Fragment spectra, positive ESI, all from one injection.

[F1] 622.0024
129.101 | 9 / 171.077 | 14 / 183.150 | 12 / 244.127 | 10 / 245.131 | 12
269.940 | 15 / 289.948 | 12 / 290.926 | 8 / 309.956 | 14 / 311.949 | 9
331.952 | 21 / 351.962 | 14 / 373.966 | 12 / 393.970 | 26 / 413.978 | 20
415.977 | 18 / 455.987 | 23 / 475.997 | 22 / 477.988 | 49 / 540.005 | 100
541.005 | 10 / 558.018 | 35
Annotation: Reads as inorganic or metal-containing ion. This scan alone may not settle the call. Retention 3.0 min.

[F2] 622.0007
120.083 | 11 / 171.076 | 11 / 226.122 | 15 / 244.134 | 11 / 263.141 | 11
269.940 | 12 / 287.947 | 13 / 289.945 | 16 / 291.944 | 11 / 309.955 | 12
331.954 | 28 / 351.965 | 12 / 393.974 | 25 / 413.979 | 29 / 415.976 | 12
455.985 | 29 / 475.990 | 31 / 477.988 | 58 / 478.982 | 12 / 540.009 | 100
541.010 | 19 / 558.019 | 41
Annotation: Reads as inorganic or metal-containing ion. Retention 3.1 min.

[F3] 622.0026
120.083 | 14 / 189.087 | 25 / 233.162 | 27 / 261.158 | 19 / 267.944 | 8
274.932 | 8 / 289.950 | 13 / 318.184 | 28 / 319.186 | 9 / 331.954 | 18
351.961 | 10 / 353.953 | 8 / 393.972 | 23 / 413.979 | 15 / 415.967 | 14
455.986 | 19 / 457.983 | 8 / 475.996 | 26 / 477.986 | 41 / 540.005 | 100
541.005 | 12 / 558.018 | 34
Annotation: Reads as inorganic or metal-containing ion. This scan alone may not settle the call. Retention 3.9 min.

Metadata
The study covers: Xanthomonas retroflexus, Paenibacillus amylolyticus
Instrument: microTOF LC
Run details: medium: 50% tryptic soy agar; extract: pooled methanol, butanol and ethyl acetate; time: 48 h
Data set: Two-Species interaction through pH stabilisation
Keywords: Metabolomics, Bacteria
